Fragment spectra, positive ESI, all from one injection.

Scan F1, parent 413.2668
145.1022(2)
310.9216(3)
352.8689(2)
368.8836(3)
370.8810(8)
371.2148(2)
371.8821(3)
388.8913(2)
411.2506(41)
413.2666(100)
Ion formula C24H38NaO4+; adduct and structure open. A better scan would help confirm this. tR 6.0 min.

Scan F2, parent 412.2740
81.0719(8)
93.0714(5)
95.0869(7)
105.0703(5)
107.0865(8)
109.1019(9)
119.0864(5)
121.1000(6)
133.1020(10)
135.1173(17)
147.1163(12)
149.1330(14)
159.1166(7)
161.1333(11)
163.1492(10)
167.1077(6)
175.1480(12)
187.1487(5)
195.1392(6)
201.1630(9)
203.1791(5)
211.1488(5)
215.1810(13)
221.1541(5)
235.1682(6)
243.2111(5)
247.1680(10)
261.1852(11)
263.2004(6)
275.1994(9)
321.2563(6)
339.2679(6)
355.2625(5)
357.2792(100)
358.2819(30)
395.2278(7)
Small ions: 167.1077 C10H15O2+, 163.1492 C12H19+, 161.1333 C12H17+, 159.1166 C12H15+, 149.1330 C11H17+, 135.1173 C10H15+, 133.1020 C10H13+, 119.0864 C9H11+, 109.1019 C8H13+, 107.0865 C8H11+, 105.0703 C8H9+. tR 6.3 min.

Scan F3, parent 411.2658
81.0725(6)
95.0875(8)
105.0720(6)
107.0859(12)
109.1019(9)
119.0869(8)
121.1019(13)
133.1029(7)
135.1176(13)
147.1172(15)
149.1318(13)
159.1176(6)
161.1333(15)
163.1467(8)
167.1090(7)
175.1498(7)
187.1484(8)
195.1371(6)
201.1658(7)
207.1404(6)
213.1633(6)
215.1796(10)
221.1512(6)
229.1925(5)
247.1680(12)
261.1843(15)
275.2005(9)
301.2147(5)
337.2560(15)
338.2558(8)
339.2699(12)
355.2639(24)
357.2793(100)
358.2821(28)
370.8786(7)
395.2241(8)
Small ions: 161.1333 C12H17+, 159.1176 C12H15+, 147.1172 C11H15+, 135.1176 C10H15+, 121.1019 C9H13+, 109.1019 C8H13+, 107.0859 C8H11+. tR 6.3 min.

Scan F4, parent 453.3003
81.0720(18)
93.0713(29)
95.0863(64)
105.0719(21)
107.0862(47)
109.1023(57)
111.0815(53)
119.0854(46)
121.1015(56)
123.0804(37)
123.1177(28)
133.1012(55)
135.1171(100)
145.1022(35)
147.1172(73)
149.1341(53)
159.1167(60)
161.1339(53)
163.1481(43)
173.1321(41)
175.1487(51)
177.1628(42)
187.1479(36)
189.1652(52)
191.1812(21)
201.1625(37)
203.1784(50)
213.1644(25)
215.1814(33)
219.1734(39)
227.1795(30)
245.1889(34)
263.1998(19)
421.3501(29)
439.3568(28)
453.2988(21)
Tentative composition C29H41O4+. Confidence 0.69. tR 6.6 min.
Peak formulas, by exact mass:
  m/z 95.0863 C7H11+
  m/z 107.0862 C8H11+
  m/z 109.1023 C8H13+
  m/z 111.0815 C7H11O+
  m/z 119.0854 C9H11+
  m/z 121.1015 C9H13+
  m/z 123.0804 C8H11O+
  m/z 123.1177 C9H15+
  m/z 133.1012 C10H13+
  m/z 135.1171 C10H15+
  m/z 145.1022 C11H13+
  m/z 147.1172 C11H15+
  m/z 159.1167 C12H15+
  m/z 163.1481 C12H19+
  m/z 173.1321 C13H17+
  m/z 175.1487 C13H19+
  m/z 187.1479 C14H19+
  m/z 213.1644 C16H21+
  m/z 227.1795 C17H23+
  m/z 263.1998 C17H27O2+ (C12H14O2 lost)
  m/z 453.2988 precursor

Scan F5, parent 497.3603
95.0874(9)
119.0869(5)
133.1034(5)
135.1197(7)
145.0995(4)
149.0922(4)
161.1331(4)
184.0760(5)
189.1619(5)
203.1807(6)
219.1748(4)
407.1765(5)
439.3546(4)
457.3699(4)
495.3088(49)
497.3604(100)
Small ions: 161.1331 C12H17+, 149.0922 C5H13N2O3+. tR 6.7 min.

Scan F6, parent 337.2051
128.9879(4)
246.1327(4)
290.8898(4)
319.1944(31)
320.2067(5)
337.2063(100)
Mass differences fit H2O to 319.1944. Tentative formulas, best first: C17H29N4OS+ (54% of fragment height). tR 7.0 min.

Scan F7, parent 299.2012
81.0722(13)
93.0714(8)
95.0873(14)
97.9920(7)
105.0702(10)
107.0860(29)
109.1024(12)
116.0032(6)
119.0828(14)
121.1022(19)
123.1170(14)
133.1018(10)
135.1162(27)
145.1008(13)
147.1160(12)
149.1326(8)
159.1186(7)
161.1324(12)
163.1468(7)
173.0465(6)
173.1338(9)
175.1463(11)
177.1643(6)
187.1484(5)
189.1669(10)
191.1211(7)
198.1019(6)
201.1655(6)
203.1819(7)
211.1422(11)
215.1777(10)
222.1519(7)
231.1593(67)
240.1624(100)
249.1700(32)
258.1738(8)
Small ions: 161.1324 C12H17+, 149.1326 C11H17+, 145.1008 C11H13+, 133.1018 C10H13+, 123.1170 C9H15+, 121.1022 C9H13+, 107.0860 C8H11+, 105.0702 C8H9+. tR 7.5 min.

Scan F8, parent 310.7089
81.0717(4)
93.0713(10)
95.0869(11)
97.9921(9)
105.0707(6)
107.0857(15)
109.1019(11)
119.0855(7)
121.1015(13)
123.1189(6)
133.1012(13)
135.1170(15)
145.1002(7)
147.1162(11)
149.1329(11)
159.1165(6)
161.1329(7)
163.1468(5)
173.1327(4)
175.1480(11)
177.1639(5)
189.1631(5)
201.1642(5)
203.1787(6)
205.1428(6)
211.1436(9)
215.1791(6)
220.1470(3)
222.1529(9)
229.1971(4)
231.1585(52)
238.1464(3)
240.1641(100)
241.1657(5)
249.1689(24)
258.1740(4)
Small ions: 109.1019 C8H13+, 107.0857 C8H11+, 105.0707 C8H9+. tR 7.5 min.

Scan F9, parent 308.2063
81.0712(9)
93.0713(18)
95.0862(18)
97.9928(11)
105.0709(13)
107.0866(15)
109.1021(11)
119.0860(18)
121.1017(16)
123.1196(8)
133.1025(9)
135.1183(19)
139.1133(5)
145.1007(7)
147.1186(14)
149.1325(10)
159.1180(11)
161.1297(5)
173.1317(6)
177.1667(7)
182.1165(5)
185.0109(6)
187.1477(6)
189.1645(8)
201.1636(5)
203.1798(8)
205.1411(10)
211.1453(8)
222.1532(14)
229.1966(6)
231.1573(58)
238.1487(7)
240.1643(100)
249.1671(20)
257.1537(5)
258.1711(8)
Small ions: 121.1017 C9H13+, 119.0860 C9H11+, 109.1021 C8H13+, 95.0862 C7H11+. tR 7.5 min.

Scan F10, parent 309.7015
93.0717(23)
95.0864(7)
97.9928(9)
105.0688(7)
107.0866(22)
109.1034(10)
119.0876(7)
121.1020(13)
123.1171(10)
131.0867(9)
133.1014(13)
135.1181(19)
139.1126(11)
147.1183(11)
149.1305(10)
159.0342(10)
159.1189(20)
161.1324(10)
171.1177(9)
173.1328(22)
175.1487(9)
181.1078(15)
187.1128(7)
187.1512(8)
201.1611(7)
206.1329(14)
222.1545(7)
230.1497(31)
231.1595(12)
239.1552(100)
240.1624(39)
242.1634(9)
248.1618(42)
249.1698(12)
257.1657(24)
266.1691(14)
Small ions: 95.0864 C7H11+. tR 7.7 min.

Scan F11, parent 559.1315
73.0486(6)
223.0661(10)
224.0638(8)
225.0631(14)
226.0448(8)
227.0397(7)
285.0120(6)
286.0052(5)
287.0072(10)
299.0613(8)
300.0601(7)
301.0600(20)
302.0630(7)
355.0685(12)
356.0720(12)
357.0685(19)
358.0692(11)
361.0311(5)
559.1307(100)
Reads as siloxane background ion. A better scan would help confirm this. Confidence 0.93. tR 8.8 min.

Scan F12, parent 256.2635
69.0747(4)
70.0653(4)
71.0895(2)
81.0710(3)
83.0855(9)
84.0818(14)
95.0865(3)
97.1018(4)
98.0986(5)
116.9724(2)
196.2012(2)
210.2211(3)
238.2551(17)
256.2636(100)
C16H34NO+; most likely C16H33NO as [M+H]+. No structure assigned. A better scan would help confirm this. Confidence 0.90. tR 8.9 min.
Possible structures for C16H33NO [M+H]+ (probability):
  8% 1-aminohexadec-3-en-2-ol, CCCCCCCCCCCCC=CC(O)CN
  3% 2-(tetradec-1-enylamino)ethanol, CCCCCCCCCCCCC=CNCCO
  89% none of these
Peak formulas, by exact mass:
  m/z 70.0653 C4H8N+ (C12H26O lost)
  m/z 81.0710 C6H9+ (C10H25NO lost)
  m/z 83.0855 C6H11+ (C10H23NO lost)
  m/z 84.0818 C5H10N+ (C11H24O lost)
  m/z 95.0865 C7H11+ (C9H23NO lost)
  m/z 97.1018 C7H13+ (C9H21NO lost)
  m/z 210.2211 C14H28N+ (C2H6O lost)
  m/z 256.2636 precursor

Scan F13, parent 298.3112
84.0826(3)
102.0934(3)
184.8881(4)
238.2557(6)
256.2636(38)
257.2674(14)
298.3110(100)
Tentative composition C19H40NO+. A better scan would help confirm this. Confidence 0.74. tR 9.0 min.
Possible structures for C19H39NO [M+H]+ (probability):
  10% Hexadecanoic acid propylamide, CCCCCCCCCCCCCCCC(=O)NCCC
  5% Palmitoylisopropylamide, CCCCCCCCCCCCCCCC(=O)NC(C)C
  85% none of these
Peak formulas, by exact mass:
  m/z 256.2636 C16H34NO+ (C3H6 lost)
  m/z 298.3110 precursor

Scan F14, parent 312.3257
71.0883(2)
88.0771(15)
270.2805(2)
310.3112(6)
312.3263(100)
Ion formula C20H42NO+; adduct and structure open. A better scan would help confirm this. tR 9.1 min.

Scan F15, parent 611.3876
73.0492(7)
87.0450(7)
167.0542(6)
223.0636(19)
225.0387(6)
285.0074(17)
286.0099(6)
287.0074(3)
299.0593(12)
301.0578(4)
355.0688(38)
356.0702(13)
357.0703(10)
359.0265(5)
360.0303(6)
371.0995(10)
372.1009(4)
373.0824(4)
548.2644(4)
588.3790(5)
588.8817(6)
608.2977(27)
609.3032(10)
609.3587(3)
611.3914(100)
Reads as siloxane background ion. A better scan would help confirm this. Confidence 0.93. tR 9.1 min.

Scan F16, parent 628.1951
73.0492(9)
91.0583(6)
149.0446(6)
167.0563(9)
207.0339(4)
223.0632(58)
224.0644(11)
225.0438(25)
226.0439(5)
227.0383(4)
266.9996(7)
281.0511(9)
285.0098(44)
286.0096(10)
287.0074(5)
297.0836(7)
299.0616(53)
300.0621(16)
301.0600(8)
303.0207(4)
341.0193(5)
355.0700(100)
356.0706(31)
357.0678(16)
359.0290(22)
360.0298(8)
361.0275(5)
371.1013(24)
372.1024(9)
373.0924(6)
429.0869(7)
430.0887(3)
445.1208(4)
Reads as siloxane background ion. Confidence 0.95. tR 9.1 min.

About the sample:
Organism or sample type: Mus musculus
Instrument: maXis
Preparation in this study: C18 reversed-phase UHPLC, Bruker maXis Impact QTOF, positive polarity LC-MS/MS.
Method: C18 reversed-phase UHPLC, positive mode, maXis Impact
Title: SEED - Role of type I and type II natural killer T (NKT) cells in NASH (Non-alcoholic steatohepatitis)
